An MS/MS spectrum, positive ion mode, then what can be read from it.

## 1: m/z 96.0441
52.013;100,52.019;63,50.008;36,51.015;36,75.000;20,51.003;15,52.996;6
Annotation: C5H6NO+; most likely C5H5NO as [M+H]+. No structure assigned. Some main peaks are unassigned, so the spectrum may be mixed. It comes off at 21 s.

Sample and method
Organism: Antarctic bacteria
Instrument: Agilent QTOF
Study: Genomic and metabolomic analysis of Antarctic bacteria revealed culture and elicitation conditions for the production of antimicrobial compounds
